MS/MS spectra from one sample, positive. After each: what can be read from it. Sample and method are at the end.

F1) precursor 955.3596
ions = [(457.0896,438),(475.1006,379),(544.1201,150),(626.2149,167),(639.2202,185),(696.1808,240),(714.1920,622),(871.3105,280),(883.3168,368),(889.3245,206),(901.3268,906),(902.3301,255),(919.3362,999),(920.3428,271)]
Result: Precursor loses 2 H2O to 919.3362, 3 H2O to 901.3268. Elutes at 4.5 min.

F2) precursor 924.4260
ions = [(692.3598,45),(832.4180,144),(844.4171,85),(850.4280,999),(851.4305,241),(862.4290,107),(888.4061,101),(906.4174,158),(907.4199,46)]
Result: Precursor loses H2O to 906.4174, 2 H2O to 888.4061, C2H2O3 to 850.4280. Elutes at 4.5 min.

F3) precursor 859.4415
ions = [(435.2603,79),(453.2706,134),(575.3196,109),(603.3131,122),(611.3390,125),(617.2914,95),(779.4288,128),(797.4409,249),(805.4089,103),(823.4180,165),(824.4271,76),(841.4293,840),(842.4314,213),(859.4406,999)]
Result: Precursor loses H2O to 841.4293, 3 H2O to 805.4089. Elutes at 4.5 min.

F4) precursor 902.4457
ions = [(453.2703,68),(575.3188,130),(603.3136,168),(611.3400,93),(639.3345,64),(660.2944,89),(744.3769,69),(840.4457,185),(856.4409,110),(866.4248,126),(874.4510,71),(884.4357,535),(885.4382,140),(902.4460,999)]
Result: Precursor loses H2O to 884.4357, CO to 874.4510, 2 H2O to 866.4248, CH2O2 to 856.4409. Elutes at 4.5 min.

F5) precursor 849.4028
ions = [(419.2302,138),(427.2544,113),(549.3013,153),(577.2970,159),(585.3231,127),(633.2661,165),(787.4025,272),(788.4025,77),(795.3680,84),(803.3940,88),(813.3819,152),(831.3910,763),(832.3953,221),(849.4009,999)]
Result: Precursor loses H2O to 831.3910, 2 H2O to 813.3819. Elutes at 4.6 min.

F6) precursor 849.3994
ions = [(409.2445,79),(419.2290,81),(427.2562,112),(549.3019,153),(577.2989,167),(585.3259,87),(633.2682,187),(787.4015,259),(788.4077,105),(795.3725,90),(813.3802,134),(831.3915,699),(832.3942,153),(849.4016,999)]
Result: Precursor loses H2O to 831.3915, 2 H2O to 813.3802. Elutes at 4.6 min.

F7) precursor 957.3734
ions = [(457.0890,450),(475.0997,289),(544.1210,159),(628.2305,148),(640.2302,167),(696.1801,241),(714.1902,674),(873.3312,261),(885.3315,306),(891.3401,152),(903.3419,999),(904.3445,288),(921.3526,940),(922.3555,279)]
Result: Precursor loses 2 H2O to 921.3526, 3 H2O to 903.3419. Elutes at 4.6 min.

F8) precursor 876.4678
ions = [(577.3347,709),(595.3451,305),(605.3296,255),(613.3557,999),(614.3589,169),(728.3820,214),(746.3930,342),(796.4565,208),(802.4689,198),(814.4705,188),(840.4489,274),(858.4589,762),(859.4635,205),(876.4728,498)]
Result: Precursor loses H2O to 858.4589, 2 H2O to 840.4489, C2H2O3 to 802.4689. Elutes at 4.6 min.

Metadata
Species: Pseudomonas sp. GV012
Mass spectrometer: Q Exactive
Extract: methanol-water (1:1)
Material: culture supernatant
Medium: R2A
Strain: Pseudomonas sp. GV012
Method: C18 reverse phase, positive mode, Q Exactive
Dataset: Populus trees 153 microbial isolates
